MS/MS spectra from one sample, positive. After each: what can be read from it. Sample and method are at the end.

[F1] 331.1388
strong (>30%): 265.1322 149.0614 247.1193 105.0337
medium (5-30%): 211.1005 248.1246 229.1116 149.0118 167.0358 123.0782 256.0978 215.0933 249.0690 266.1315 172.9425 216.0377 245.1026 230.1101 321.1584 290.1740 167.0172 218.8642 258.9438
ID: Ion formula probably C16H19N4O4+. A better scan would help confirm this. Observed at 5.6 min.

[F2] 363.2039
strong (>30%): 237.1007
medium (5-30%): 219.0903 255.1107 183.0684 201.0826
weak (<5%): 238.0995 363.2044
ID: Tentative formulas, best first: C16H32N2O5P+ (score 0.08, explains 66%). Observed at 5.2 min.

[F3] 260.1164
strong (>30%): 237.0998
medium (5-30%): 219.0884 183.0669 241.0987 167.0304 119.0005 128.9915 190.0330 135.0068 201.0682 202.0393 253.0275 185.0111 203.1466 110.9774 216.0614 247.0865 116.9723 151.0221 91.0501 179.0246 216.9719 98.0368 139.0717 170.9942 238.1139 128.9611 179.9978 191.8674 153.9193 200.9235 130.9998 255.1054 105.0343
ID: Likely metal adduct ion. A better scan would help confirm this. Observed at 5.2 min.

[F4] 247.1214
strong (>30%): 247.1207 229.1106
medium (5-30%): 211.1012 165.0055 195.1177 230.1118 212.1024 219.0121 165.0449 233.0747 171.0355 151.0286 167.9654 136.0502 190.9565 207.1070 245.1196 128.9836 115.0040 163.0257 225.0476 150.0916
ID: Mass differences fit H2O to 229.1106, 2 H2O to 211.1012. Observed at 6.1 min.

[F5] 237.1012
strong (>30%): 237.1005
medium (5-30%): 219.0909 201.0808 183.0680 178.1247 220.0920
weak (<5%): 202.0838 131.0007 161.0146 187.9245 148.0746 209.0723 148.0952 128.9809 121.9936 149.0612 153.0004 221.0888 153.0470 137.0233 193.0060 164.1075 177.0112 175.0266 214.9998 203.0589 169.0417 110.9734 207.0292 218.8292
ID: Mass differences fit H2O to 219.0909, 2 H2O to 201.0808. Fragments with one fitting formula: 164.1075 C10H14NO+. Observed at 5.2 min.

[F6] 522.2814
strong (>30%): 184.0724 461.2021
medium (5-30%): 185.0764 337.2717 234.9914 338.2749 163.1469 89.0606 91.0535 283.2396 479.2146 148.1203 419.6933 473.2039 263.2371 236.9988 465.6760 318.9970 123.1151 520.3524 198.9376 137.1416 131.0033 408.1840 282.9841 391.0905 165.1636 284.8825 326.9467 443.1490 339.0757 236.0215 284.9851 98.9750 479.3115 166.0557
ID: Ion formula probably C24H45NO9P+. A better scan would help confirm this. Observed at 6.3 min.

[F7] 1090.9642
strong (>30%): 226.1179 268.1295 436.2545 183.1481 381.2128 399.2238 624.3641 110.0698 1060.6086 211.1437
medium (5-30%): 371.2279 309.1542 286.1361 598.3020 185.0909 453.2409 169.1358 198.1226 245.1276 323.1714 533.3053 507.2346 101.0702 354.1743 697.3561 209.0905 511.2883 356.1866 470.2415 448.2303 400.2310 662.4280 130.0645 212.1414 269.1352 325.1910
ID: Fragments with one fitting formula: 130.0645 C9H8N+, 101.0702 C4H9N2O+. Possible markers: 130.0645 (indole methylene). Observed at 5.2 min.

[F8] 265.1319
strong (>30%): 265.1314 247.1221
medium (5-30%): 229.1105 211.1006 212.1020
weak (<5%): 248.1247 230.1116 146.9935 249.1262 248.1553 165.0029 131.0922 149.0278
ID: Mass differences fit H2O to 247.1221, 2 H2O to 229.1105, 3 H2O to 211.1006. Observed at 6.1 min.

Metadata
Species: Homo sapiens
MS platform: maXis
Sample: material: breast milk; extract: methanol-water (4:1); clinical group: healthy; method: positive ESI, C18 RP-UPLC, maXis Impact, 5 uL injection
Tags: breast milk, GNPS, SEED CMI
